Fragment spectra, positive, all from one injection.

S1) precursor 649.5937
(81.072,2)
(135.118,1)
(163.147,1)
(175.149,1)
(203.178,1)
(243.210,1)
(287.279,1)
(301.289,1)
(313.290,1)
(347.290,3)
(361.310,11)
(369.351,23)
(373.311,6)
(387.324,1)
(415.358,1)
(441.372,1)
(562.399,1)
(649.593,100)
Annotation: Best ion formula, uncertain: C45H77O2+. This ion alone may not settle the call. Eluted at 10.7 min.

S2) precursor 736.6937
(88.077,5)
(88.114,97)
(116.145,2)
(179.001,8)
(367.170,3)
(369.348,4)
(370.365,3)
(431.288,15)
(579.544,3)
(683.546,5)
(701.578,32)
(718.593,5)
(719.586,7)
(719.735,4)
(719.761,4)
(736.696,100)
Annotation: Composition C50H90NO2+; not identified further. This scan alone may not settle the call. Eluted at 10.7 min.

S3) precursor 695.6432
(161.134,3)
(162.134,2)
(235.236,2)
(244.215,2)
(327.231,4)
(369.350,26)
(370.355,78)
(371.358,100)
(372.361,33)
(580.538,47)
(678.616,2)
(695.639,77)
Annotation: Candidate ion formulas, none certain: C41H83N4O4+ (score 0.15, explains 86%). Eluted at 10.7 min.

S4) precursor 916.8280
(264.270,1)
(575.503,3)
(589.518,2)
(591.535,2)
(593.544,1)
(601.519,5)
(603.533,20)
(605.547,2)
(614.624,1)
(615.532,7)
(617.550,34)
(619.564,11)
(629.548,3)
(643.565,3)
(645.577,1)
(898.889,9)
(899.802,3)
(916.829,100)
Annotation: Best ion formula, uncertain: C58H108NO6+. What was isolated is the M+2 isotope of that ion. Eluted at 10.8 min.

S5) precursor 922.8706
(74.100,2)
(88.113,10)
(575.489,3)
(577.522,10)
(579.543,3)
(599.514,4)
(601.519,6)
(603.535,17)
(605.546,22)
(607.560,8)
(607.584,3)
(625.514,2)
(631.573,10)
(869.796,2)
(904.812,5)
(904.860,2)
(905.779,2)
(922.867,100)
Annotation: Best ion formula, uncertain: C58H114NO6+. What was isolated is the M+2 isotope of that ion. Eluted at 10.8 min.

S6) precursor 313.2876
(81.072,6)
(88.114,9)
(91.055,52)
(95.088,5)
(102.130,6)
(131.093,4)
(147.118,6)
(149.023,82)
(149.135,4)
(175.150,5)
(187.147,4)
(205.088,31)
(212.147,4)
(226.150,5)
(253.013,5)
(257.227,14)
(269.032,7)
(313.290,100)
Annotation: Precursor loses C4H8 to 257.227. By mass alone: 91.055 C7H7+. Often a marker: 91.055 (benzyl or tropylium); isomers are possible. Eluted at 10.9 min.

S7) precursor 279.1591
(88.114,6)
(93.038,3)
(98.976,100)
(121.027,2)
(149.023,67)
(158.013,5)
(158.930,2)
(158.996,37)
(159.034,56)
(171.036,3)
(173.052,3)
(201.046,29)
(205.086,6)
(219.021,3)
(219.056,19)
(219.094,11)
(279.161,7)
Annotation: Probably not a sample metabolite as such: calcium adduct ion, CaC10H27N2O4+. Estimated probability 0.73. Eluted at 11.0 min.

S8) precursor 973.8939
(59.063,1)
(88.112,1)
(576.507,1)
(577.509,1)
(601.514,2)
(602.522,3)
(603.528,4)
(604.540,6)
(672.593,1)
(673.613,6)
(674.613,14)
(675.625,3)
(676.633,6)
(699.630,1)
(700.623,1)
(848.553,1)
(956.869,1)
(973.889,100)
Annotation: Best ion formula, uncertain: C62H118NO6+. Likely class: Glycerolipids. What was isolated is the M+1 isotope of that ion. Estimated probability 0.86. Eluted at 11.1 min.

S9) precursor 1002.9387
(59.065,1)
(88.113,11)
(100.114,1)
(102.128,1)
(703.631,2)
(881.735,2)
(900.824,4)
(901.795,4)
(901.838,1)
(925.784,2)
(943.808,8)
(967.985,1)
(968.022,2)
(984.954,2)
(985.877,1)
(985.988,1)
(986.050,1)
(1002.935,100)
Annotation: By mass alone: 102.128 C6H16N+, 88.113 C5H14N+. Eluted at 11.1 min.

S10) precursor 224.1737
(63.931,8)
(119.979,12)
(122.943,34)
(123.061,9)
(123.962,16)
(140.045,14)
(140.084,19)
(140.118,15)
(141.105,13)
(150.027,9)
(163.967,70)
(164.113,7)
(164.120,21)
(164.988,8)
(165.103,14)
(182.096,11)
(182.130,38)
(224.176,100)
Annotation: No confident match or formula. Eluted at 11.1 min.

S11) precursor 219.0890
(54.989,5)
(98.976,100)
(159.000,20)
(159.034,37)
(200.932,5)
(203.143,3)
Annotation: Reads as metal adduct ion. Estimated probability 0.71. Eluted at 11.2 min.

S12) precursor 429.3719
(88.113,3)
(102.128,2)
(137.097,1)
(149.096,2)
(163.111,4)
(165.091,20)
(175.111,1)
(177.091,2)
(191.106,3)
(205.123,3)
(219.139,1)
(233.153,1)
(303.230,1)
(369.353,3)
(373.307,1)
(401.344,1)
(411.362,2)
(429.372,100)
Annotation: Composition C29H49O2+; not identified further. This scan alone may not settle the call. Eluted at 11.2 min.

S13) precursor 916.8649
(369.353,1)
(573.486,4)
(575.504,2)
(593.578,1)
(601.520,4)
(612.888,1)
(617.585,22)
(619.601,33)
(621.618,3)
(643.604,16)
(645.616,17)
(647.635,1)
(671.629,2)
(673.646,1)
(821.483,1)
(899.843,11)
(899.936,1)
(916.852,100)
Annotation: Best ion formula, uncertain: C59H114NO5+. Eluted at 11.2 min.
Peak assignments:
  899.843 C59H111O5+
  643.604 C43H79O3+
  621.618 C41H81O3+
  619.601 C41H79O3+
  575.504 C37H67O4+

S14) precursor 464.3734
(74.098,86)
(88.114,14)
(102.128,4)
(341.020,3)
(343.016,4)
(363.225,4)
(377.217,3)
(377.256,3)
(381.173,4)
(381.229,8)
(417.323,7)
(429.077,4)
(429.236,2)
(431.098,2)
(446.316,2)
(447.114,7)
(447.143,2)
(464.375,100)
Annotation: Best ion formula, uncertain: C28H50NO4+. This scan alone may not settle the call. Eluted at 11.3 min.

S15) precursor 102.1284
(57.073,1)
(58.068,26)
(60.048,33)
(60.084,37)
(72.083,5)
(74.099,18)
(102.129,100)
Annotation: Best ion formula, uncertain: C6H16N+. Some main peaks are unassigned, so the spectrum may be mixed. Eluted at 11.3 min.

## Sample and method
Species: Homo sapiens
Material: plasma
Treatment: peak exercise
Method: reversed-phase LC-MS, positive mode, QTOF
Clinical group: scleroderma with PAH
Project: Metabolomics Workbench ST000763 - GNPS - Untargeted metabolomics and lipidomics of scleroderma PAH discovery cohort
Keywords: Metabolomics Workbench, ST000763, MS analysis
